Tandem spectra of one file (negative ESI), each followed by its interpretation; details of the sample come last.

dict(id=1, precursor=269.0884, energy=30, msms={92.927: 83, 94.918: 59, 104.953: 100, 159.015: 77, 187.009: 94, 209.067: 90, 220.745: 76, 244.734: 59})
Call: Losses from the precursor: C2H4O2 to 209.067. Ion formula probably C9H17O9-. This scan alone may not settle the call. Retention time: 634 s.

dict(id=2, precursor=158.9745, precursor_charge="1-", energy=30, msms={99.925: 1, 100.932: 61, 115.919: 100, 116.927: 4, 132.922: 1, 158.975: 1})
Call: Reads as inorganic or metal-containing ion. Retention time: 636 s.

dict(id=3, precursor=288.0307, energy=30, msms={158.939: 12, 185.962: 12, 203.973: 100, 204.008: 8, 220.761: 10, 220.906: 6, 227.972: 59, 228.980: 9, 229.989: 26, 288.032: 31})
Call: Reads as inorganic or metal-containing ion. The spectrum may be mixed. Retention time: 632 s.

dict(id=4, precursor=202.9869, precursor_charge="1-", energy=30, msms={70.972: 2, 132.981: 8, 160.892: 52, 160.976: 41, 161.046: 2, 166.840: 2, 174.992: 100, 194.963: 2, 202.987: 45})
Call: Losses from the precursor: CO to 174.992, C2H2O to 160.976. Retention time: 630 s.

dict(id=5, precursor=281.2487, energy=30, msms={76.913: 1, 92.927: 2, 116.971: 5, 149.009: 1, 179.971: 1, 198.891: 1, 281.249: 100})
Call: Reads as inorganic or metal-containing ion. Retention time: 630 s.

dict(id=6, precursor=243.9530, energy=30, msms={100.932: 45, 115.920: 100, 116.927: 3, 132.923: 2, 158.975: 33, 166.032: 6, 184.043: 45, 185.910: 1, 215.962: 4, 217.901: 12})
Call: Reads as inorganic or metal-containing ion. The spectrum may be mixed. Retention time: 633 s.

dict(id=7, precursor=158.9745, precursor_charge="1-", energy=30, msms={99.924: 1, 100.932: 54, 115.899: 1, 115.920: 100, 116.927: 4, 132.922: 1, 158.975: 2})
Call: Reads as inorganic or metal-containing ion. Retention time: 631 s.

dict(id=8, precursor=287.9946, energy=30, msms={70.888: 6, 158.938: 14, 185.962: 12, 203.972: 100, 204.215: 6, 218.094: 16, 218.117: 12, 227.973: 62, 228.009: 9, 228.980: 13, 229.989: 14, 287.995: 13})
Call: Reads as inorganic or metal-containing ion. The spectrum may be mixed. Retention time: 632 s.

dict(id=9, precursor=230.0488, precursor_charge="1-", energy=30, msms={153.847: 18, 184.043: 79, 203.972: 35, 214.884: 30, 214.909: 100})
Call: Reads as inorganic or metal-containing ion. Retention time: 634 s.

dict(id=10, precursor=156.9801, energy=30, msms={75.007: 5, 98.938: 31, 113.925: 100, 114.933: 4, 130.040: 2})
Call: Reads as inorganic or metal-containing ion. Retention time: 635 s.

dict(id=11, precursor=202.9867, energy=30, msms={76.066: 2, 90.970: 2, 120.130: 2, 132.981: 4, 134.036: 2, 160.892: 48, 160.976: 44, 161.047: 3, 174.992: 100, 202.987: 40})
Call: Losses from the precursor: CO to 174.992, C2H2O to 160.976. Retention time: 633 s.

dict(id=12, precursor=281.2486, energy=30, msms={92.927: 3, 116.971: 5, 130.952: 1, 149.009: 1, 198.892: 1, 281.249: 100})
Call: Reads as inorganic or metal-containing ion. Retention time: 633 s.

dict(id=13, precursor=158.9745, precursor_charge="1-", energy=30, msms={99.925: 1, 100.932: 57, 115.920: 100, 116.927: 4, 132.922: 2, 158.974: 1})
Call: Reads as inorganic or metal-containing ion. Retention time: 634 s.

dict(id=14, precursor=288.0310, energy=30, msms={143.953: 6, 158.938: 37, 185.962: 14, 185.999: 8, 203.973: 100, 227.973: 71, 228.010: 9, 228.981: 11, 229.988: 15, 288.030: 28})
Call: Reads as inorganic or metal-containing ion. The spectrum may be mixed. Retention time: 636 s.

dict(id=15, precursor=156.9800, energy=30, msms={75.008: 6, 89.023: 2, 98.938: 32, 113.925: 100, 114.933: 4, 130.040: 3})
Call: Reads as inorganic or metal-containing ion. The spectrum may be mixed. Retention time: 632 s.

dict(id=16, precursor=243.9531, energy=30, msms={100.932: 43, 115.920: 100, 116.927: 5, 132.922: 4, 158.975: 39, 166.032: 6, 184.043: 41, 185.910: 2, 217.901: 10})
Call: Reads as inorganic or metal-containing ion. The spectrum may be mixed. Retention time: 631 s.

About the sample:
Source: Homo sapiens
Acquired on: Thermo Q Exactive HF hybrid Orbitrap
Study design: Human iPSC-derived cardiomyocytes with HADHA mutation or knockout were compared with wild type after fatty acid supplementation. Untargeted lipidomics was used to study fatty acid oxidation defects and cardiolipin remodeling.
Genotype: wild type
Treatment: fatty acid supplementation
Mass range: lowmz
Method: reversed phase C18, negative mode
Material: iPSC-derived cardiomyocytes
Time: 12 days
Dataset: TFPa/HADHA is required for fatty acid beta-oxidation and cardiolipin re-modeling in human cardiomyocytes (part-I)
